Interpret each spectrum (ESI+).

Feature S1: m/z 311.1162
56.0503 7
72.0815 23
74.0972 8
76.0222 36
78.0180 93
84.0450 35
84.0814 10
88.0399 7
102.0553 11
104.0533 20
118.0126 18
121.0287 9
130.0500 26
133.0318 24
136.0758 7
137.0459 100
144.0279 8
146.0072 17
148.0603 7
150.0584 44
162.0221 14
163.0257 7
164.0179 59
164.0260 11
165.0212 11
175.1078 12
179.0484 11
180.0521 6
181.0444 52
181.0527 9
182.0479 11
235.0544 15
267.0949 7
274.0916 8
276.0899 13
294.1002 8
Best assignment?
Small ions: 137.0459 C5H5N4O+, 136.0758 C8H10NO+, 130.0500 C5H8NO3+, 102.0553 C4H8NO2+, 88.0399 C3H6NO2+, 84.0814 C5H10N+, 84.0450 C4H6NO+, 72.0815 C4H10N+. Formula: undetermined. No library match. RT = 0.3 min

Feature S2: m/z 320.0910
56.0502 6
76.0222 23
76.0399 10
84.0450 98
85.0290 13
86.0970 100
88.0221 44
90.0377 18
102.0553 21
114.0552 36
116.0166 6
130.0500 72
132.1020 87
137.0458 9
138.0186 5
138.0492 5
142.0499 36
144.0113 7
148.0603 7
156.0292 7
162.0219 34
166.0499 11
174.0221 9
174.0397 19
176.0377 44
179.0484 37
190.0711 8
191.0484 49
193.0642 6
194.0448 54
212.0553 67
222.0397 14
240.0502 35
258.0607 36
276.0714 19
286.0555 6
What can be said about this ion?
Tentative composition C11H18N3O6S+. RT = 0.3 min.
Structure candidates for C11H17N3O6S [M+H]+, most likely first: NC(CSCN1C(=O)CCC1C(=O)O)C(=O)NCC(=O)O: 0.15 | none of these: 0.85
Peak formulas, by exact mass: 56.0502 C3H6N+ | 76.0222 C2H6NS+ | 76.0399 C2H6NO2+ | 84.0450 C4H6NO+ | 85.0290 C4H5O2+ | 86.0970 C5H12N+ | 88.0221 C3H6NS+ | 90.0377 C3H8NS+ | 102.0553 C4H8NO2+ | 114.0552 C5H8NO2+ | 116.0166 C4H6NOS+ | 130.0500 C5H8NO3+ | 132.1020 C6H14NO2+ | 137.0458 C4H9O5+ | 138.0186 C6H4NO3+ | 142.0499 C6H8NO3+ | 144.0113 C5H6NO2S+ | 148.0603 C5H10NO4+ | 156.0292 C6H6NO4+ | 162.0219 C5H8NO3S+ | 166.0499 C8H8NO3+ | 174.0221 C6H8NO3S+ | 174.0397 C6H8NO5+ | 176.0377 C6H10NO3S+ | 179.0484 C5H11N2O3S+ | 190.0711 C7H12NO5+ | 191.0484 C6H11N2O3S+ | 193.0642 C6H13N2O3S+ | 194.0448 C9H8NO4+ | 212.0553 C9H10NO5+ | 222.0397 C10H8NO5+ | 240.0502 C10H10NO6+

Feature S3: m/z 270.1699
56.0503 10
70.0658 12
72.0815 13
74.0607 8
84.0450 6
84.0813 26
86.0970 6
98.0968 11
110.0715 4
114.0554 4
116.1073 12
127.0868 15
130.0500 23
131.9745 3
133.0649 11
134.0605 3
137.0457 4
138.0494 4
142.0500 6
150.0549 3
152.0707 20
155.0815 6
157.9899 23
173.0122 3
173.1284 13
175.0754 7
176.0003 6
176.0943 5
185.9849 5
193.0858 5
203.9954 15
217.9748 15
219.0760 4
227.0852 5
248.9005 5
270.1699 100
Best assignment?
C14H24NO4+; most likely C14H23NO4 as [M+H]+. No structure assigned. RT = 0.5 min.
Structure candidates for C14H23NO4 [M+H]+, most likely first: CC(C)NCC(O)COc1ccc(C(O)CO)cc1 (in silico): 0.10 | none of these: 0.90
Peak formulas, by exact mass: 56.0503 C3H6N+ | 70.0658 C4H8N+ | 72.0815 C4H10N+ | 74.0607 C3H8NO+ | 84.0450 C4H6NO+ | 84.0813 C5H10N+ | 86.0970 C5H12N+ | 98.0968 C6H12N+ | 114.0554 C5H8NO2+ | 116.1073 C6H14NO+ | 130.0500 C5H8NO3+ | 133.0649 C9H9O+ | 134.0605 C8H8NO+ | 142.0500 C6H8NO3+ | 152.0707 C8H10NO2+ | 175.0754 C11H11O2+ | 193.0858 C11H13O3+ | 270.1699 C14H24NO4+ (precursor)

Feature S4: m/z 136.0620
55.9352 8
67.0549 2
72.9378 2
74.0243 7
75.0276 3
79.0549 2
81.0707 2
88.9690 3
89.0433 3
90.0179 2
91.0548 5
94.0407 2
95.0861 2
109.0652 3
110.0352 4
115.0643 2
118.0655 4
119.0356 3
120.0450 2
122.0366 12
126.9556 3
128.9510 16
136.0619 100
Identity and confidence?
Tentative composition C5H6N5+. The call may need more than this one scan. RT = 0.5 min

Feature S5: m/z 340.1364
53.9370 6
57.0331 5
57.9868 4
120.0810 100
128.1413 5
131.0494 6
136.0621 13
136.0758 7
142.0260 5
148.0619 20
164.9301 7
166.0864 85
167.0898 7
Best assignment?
Small ions: 148.0619 C6H6N5+, 136.0758 C8H10NO+, 136.0621 C5H6N5+, 120.0810 C8H10N+. Tentative formulas, best first: C20H22NO2S+, score 0.48; C14H23NNaO7+, score 0.12. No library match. RT = 0.5 min

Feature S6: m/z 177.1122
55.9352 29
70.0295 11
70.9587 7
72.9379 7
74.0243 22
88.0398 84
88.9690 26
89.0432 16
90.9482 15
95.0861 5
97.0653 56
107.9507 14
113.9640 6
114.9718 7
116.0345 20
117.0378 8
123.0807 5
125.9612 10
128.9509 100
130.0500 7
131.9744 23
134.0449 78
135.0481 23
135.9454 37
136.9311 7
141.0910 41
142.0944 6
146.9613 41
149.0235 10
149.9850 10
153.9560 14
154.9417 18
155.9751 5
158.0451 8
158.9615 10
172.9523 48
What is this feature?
C8H17O4+; most likely C8H16O4 as [M+H]+. No structure assigned. Much of the strong signal is not assigned to this ion. RT = 0.7 min

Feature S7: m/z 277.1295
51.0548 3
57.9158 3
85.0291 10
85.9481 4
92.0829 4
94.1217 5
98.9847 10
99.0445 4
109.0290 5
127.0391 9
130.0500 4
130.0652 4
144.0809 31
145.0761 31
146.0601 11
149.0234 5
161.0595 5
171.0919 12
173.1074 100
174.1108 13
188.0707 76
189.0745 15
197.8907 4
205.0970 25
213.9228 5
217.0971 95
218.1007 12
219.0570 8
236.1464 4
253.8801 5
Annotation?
Small ions: 173.1074 C11H13N2+, 171.0919 C11H11N2+, 146.0601 C9H8NO+, 145.0761 C9H9N2+, 144.0809 C10H10N+, 127.0391 C6H7O3+, 85.0291 C4H5O2+. Formula: undetermined. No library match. RT = 1.1 min

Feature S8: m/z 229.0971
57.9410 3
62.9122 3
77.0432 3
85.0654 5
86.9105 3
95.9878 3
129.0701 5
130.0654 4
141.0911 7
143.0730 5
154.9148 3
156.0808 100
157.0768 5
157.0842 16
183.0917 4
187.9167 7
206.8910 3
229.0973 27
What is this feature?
Tentative composition C13H13N2O2+. RT = 1.5 min.
Peak formulas, by exact mass: 85.0654 C5H9O+ | 129.0701 C10H9+ | 130.0654 C9H8N+ | 156.0808 C11H10N+ | 157.0768 C10H9N2+ | 229.0973 C13H13N2O2+ (precursor)

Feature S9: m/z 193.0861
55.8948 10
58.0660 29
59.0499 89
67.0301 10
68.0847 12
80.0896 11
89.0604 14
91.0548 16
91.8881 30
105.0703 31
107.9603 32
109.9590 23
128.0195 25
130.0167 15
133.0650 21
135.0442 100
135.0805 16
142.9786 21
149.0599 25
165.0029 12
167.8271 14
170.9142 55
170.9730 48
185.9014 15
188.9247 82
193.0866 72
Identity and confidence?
Composition C11H13O3+; not identified further. Much of the strong signal is not assigned to this ion. RT = 2.2 min

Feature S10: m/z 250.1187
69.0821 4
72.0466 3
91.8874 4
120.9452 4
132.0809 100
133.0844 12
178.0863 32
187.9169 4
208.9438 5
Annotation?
Tentative composition C12H16N3O3+. RT = 2.4 min.
Peak formulas, by exact mass: 132.0809 C9H10N+ | 178.0863 C10H12NO2+

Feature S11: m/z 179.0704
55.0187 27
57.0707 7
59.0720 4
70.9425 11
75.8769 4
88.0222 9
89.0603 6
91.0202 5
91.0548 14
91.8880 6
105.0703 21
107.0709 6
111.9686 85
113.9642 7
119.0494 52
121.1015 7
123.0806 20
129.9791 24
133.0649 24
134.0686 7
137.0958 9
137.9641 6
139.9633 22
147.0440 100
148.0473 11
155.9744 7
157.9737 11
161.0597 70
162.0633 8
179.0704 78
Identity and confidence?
Tentatively Coniferyl aldehyde, COc1cc(C=CC=O)ccc1O or a related isomer (C10H10O3, [M+H]+). RT = 3.0 min.
Structure candidates for C10H10O3 [M+H]+, most likely first: 3-(3-hydroxy-4-methoxyphenyl)prop-2-enal, COc1ccc(C=CC=O)cc1O: 0.21 | Coniferyl aldehyde, COc1cc(C=CC=O)ccc1O: 0.09 | Methyl 4-hydroxycinnamate, COC(=O)C=Cc1ccc(O)cc1: 0.06 | none of these: 0.64
Peak formulas, by exact mass: 55.0187 C3H3O+ | 91.0548 C7H7+ | 105.0703 C8H9+ | 119.0494 C8H7O+ | 123.0806 C8H11O+ | 133.0649 C9H9O+ | 147.0440 C9H7O2+ | 161.0597 C10H9O2+ | 179.0704 C10H11O3+ (precursor)

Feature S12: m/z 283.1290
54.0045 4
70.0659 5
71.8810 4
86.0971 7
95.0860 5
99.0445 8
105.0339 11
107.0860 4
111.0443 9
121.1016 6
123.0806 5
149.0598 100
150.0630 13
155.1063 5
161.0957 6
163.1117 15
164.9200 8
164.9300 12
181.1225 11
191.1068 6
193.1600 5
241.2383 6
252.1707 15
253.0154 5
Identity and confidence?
Tentative composition C13H19N2O5+. A better scan would help confirm this. RT = 3.1 min.
Peak formulas, by exact mass: 70.0659 C4H8N+ | 86.0971 C5H12N+ | 95.0860 C7H11+ | 99.0445 C5H7O2+ | 105.0339 C7H5O+ | 107.0860 C8H11+ | 111.0443 C6H7O2+ | 121.1016 C9H13+ | 123.0806 C8H11O+ | 149.0598 C9H9O2+ | 155.1063 C9H15O2+ | 161.0957 C11H13O+ | 163.1117 C11H15O+ | 181.1225 C11H17O2+ | 191.1068 C12H15O2+

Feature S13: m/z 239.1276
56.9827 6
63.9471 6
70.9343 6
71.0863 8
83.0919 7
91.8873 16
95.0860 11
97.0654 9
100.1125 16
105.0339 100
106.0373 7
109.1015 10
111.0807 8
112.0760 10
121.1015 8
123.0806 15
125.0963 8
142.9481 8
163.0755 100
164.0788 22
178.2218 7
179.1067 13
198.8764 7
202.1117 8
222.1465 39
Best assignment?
C13H19O4+; most likely C13H18O4 as [M+H]+. No structure assigned. Likely class: Benzene and substituted derivatives. RT = 3.5 min.
Peak formulas, by exact mass: 71.0863 C5H11+ | 95.0860 C7H11+ | 97.0654 C6H9O+ | 105.0339 C7H5O+ | 109.1015 C8H13+ | 111.0807 C7H11O+ | 121.1015 C9H13+ | 123.0806 C8H11O+ | 125.0963 C8H13O+ | 163.0755 C10H11O2+ | 179.1067 C11H15O2+

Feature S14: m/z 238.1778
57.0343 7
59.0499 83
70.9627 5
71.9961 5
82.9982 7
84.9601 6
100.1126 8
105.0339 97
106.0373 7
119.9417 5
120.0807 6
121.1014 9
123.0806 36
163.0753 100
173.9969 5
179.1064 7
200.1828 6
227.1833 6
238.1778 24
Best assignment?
Composition C12H25NNaO2+; not identified further. This ion alone may not settle the call. RT = 3.6 min

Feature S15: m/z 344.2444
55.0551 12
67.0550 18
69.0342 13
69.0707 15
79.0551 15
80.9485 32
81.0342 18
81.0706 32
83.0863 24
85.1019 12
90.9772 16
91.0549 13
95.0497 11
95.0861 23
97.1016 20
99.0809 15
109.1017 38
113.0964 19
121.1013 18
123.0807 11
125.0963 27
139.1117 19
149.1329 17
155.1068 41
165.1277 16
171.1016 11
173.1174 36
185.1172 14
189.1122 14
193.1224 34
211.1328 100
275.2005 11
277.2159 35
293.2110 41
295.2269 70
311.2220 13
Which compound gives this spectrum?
Tentative composition C18H34NO5+. A better scan would help confirm this. RT = 4.1 min.
Peak formulas, by exact mass: 55.0551 C4H7+ | 67.0550 C5H7+ | 69.0342 C4H5O+ | 69.0707 C5H9+ | 79.0551 C6H7+ | 81.0342 C5H5O+ | 81.0706 C6H9+ | 83.0863 C6H11+ | 85.1019 C6H13+ | 91.0549 C7H7+ | 95.0497 C6H7O+ | 95.0861 C7H11+ | 97.1016 C7H13+ | 99.0809 C6H11O+ | 109.1017 C8H13+ | 113.0964 C7H13O+ | 121.1013 C9H13+ | 123.0807 C8H11O+ | 125.0963 C8H13O+ | 139.1117 C9H15O+ | 149.1329 C11H17+ | 155.1068 C9H15O2+ | 165.1277 C11H17O+ | 171.1016 C9H15O3+ | 173.1174 C9H17O3+ | 185.1172 C10H17O3+ | 189.1122 C9H17O4+ | 211.1328 C12H19O3+

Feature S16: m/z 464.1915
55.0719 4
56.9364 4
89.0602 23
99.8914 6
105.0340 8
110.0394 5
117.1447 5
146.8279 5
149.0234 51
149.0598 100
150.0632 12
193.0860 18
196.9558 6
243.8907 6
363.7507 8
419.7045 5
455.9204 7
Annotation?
Tentative composition C23H30NO9+. The call may need more than this one scan. RT = 4.3 min.
Structure candidates for C23H26O9 [M+NH4]+, most likely first: O=C(OCCOCCOC(=O)c1ccccc1C(=O)OCCOCCO)c1ccccc1 (in silico): 0.06 | O=C(OCCOCCOCCOCCOC(=O)c1ccccc1C(=O)O)c1ccccc1 (in silico): 0.05 | none of these: 0.89
Peak formulas, by exact mass: 89.0602 C4H9O2+ | 105.0340 C7H5O+ | 149.0234 C8H5O3+ | 149.0598 C9H9O2+ | 193.0860 C11H13O3+

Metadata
Sample origin: Homo sapiens
Acquired on: Q Exactive
Study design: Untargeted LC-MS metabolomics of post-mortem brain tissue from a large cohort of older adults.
Material: brain tissue
Dataset: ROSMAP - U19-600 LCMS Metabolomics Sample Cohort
